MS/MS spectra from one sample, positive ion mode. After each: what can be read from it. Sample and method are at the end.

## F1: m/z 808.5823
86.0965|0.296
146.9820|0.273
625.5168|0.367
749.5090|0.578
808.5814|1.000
Likely the lipid PC 36:2 (C44H84NO8P, [M+Na]+). Confidence 0.82.
Assigned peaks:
86.0965 C5H12N+
146.9820 C2H5NaO4P+
749.5090 C41H75NaO8P+ loss of C3H9N
808.5814 C44H84NNaO8P+ precursor

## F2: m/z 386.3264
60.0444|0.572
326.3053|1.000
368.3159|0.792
The ion is C22H44NO4+. Confidence 0.99.
Assigned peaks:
60.0444 C2H6NO+
326.3053 C20H40NO2+ loss of C2H4O2
368.3159 C22H42NO3+ loss of H2O

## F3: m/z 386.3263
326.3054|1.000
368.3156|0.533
The ion is C22H44NO4+. Confidence 1.00.
Assigned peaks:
326.3054 C20H40NO2+ loss of C2H4O2
368.3156 C22H42NO3+ loss of H2O

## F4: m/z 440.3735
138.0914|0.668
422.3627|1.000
Ion formula probably C26H50NO4+. Confidence 0.87.
Assigned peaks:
138.0914 C8H12NO+
422.3627 C26H48NO3+ loss of H2O

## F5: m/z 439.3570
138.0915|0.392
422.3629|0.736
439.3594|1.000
The ion is C30H47O2+. This scan alone may not settle the call. Much of the strong signal is not assigned to this ion.

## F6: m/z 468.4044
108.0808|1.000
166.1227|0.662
The ion is C28H54NO4+. This scan alone may not settle the call. Confidence 0.95.
Assigned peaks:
108.0808 C7H10N+
166.1227 C10H16NO+

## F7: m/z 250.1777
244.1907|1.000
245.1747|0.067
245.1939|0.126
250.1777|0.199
The ion is C13H25NNaO2+. This ion alone may not settle the call. Much of the strong signal is not assigned to this ion.

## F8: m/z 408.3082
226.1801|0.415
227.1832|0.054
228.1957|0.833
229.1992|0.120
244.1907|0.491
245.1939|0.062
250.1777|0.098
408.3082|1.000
Ranked ion formulas (unconfirmed): C22H43NNaO4+, score 0.08.

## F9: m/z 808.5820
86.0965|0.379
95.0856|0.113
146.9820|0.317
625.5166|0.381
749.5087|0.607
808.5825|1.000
Likely formula C44H84NO8P ([M+Na]+, ion C44H84NNaO8P+). Confidence 0.82.
Assigned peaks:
86.0965 C5H12N+
95.0856 C7H11+
146.9820 C2H5NaO4P+
749.5087 C41H75NaO8P+ loss of C3H9N
808.5825 C44H84NNaO8P+ precursor

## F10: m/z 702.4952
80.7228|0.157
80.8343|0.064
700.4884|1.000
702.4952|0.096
A weak lead: PC 28:0, C36H72NO8P, [M+Na]+. The selected precursor is its M+2 isotope peak. Confidence 0.69.

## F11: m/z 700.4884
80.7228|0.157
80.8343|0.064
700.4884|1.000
The ion is C36H72NNaO8P+. This scan alone may not settle the call.

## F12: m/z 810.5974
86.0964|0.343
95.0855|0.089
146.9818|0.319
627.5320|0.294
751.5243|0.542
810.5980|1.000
Neutral losses: C3H9N to 751.5243. Small ions: 95.0855 C7H11+, 86.0964 C5H12N+. Commonly read as 86.0964 (leucine or isoleucine immonium), though other structures fit.

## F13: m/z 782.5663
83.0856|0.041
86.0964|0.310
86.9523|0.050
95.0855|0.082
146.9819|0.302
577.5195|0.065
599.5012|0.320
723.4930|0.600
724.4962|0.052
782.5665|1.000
Ion formula probably C42H82NNaO8P+. Confidence 0.85.
Assigned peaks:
83.0856 C6H11+
86.0964 C5H12N+
95.0855 C7H11+
146.9819 C2H5NaO4P+
577.5195 C37H69O4+
599.5012 C37H68NaO4+
723.4930 C39H73NaO8P+ loss of C3H9N
782.5665 C42H82NNaO8P+ precursor

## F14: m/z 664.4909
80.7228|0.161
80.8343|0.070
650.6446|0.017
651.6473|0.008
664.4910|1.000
The ion is C35H71NO8P+. This scan alone may not settle the call.

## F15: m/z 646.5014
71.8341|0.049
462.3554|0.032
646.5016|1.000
Likely inorganic or metal-containing ion. This scan alone may not settle the call. Confidence 0.78.
